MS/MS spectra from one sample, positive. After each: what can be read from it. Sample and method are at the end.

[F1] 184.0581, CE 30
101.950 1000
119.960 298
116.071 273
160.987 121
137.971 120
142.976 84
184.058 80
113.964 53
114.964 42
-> Likely inorganic or metal-containing ion. The spectrum may be mixed. tR 918 s.

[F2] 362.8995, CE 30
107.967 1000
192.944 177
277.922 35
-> Likely salt cluster ion: N4O12Na5+. tR 929 s.

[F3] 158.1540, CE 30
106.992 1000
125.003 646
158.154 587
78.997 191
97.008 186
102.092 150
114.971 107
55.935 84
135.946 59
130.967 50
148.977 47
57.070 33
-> Tentative composition C9H20NO+. Much of the strong signal is not assigned to this ion. The spectrum may be mixed. tR 919 s.

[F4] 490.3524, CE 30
455.317 1000 C29H43O4+ (loss of H2O + NH3)
177.164 944 C13H21+
473.325 603 C29H45O5+ (loss of NH3)
116.070 333 C5H10NO2+
107.967 286
86.097 277 C5H12N+
121.101 218 C9H13+
192.113 204
59.994 201
147.116 198 C11H15+
65.903 187
95.086 184 C7H11+
109.997 165
-> Tentative composition C29H48NO5+. tR 922 s.

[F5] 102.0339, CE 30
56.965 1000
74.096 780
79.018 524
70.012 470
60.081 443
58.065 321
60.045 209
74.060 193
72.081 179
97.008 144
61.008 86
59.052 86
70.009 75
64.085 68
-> Not annotated. The spectrum may be mixed. tR 920 s.

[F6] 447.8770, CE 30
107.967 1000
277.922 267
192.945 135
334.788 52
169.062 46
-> Likely salt cluster ion: N5O15Na6+. tR 921 s.

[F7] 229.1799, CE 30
95.086 1000 C7H11+
229.180 725 C13H25O3+ precursor
109.101 670 C8H13+
176.151 661
81.070 640 C6H9+
83.086 606 C6H11+
69.070 486 C5H9+
55.054 434 C4H7+
194.164 396
-> Ion C13H25O3+, likely [M+H]+ of C13H24O3; structure open. tR 922 s.

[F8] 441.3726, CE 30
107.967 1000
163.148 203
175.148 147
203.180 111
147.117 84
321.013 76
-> Ion formula C30H49O2+; adduct and structure open. A better scan would help confirm this. Much of the strong signal is not assigned to this ion. tR 930 s.

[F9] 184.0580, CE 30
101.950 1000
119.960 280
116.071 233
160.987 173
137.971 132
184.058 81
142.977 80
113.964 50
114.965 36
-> Likely inorganic or metal-containing ion. The spectrum may be mixed. tR 924 s.

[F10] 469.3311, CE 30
451.318 1000
95.086 869 C7H11+
275.164 817 C17H23O3+
210.846 806
159.116 783 C12H15+
135.117 711 C10H15+
423.330 569
121.102 548 C9H13+
81.070 509 C6H9+
207.174 470 C14H23O+
147.117 453 C11H15+
386.388 447
149.133 435 C11H17+
201.164 429 C15H21+
107.966 405
177.164 399 C13H21+
-> Ion formula C30H45O4+; adduct and structure open. tR 929 s.

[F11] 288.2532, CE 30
288.254 1000 C16H34NO3+ precursor
88.076 317 C4H10NO+
116.071 187 C5H10NO2+
227.200 145 C14H27O2+ (loss of C2H7NO)
191.107 115
73.028 103 C3H5O2+
151.076 93
106.086 75 C4H12NO2+
70.065 42 C4H8N+
71.085 40 C5H11+
177.091 37
57.070 35 C4H9+
102.055 31 C4H8NO2+
75.099 30
-> Ion C16H34NO3+, likely [M+H]+ of C16H33NO3; structure open. Class: Carboxylic acids and derivatives. tR 930 s.

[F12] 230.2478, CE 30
230.248 1000 C14H32NO+ precursor
212.237 314 C14H30N+ (loss of H2O)
58.065 157 C3H8N+
191.992 86
219.046 77
110.056 73
-> Ion C14H32NO+, likely [M+H]+ of C14H31NO; structure open. tR 927 s.
Chance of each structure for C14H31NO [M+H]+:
12-(dimethylamino)dodecan-6-ol, CCCCCC(O)CCCCCCN(C)C: 27%
CCCCCCCCC(CN(C)C)C(C)O (in silico): 3%
not listed: 70%

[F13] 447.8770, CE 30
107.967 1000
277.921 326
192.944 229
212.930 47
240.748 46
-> Likely salt cluster ion: N5O15Na6+. tR 933 s.

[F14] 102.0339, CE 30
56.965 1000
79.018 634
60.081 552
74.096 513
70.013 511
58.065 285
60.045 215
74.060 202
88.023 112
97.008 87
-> Not annotated. The spectrum may be mixed. tR 934 s.

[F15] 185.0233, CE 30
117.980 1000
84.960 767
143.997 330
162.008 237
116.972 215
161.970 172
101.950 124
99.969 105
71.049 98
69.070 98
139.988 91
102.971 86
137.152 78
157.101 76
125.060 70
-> Likely inorganic or metal-containing ion. The spectrum may be mixed. tR 927 s.

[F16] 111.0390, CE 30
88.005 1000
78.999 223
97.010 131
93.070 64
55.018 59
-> No confident match or formula. The spectrum may be mixed. tR 925 s.

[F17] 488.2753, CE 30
116.070 1000 C5H10NO2+
86.097 679 C5H12N+
327.254 462
221.190 376 C15H25O+
160.930 375
57.070 339 C4H9+
152.926 329
-> Ion C26H38N3O6+, likely [M+H]+ of C26H37N3O6; structure open. Class: Carboxylic acids and derivatives. A better scan would help confirm this. tR 932 s.
Chance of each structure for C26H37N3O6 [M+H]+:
CCC(C)C(NC(=O)C(=O)Cc1ccccc1)C(=O)NC(C(=O)N1CCCC1C(=O)O)C(C)CC (in silico): 8%
CCC(C)C(NC(=O)C(CC(C)C)NC(=O)C(=O)Cc1ccccc1)C(=O)N1CCCC1C(=O)O (in silico): 3%
not listed: 89%

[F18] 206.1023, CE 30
73.028 1000 C3H5O2+
206.103 857 C8H16NO5+ precursor
160.097 780 C7H14NO3+ (loss of CH2O2)
88.076 126 C4H10NO+
116.053 100
-> Ion C8H16NO5+, likely [M+H]+ of C8H15NO5; structure open. Class: Carboxylic acids and derivatives. tR 923 s.
Chance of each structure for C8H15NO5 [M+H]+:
O=COCCN(CCO)CCOC=O (in silico): 12%
not listed: 88%

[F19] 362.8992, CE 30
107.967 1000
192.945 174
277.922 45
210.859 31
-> Likely salt cluster ion: N4O12Na5+. tR 919 s.

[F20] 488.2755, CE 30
116.071 1000 C5H10NO2+
86.097 922 C5H12N+
70.065 174 C4H8N+
373.213 47 C21H29N2O4+
69.070 33
-> Ion C26H38N3O6+, likely [M+H]+ of C26H37N3O6; structure open. tR 922 s.
Chance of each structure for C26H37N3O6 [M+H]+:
CCC(C)C(NC(=O)C(=O)Cc1ccccc1)C(=O)NC(C(=O)N1CCCC1C(=O)O)C(C)CC (in silico): 9%
CCC(C)C(NC(=O)C(CC(C)C)NC(=O)C(=O)Cc1ccccc1)C(=O)N1CCCC1C(=O)O (in silico): 3%
not listed: 88%

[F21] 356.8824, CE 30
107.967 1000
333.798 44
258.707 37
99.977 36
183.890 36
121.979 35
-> Likely inorganic or metal-containing ion. tR 924 s.

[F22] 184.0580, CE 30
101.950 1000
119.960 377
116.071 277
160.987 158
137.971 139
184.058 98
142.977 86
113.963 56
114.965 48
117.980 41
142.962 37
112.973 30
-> Likely inorganic or metal-containing ion. The spectrum may be mixed. tR 930 s.

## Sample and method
MS platform: Thermo Q Exactive Orbitrap
Sample: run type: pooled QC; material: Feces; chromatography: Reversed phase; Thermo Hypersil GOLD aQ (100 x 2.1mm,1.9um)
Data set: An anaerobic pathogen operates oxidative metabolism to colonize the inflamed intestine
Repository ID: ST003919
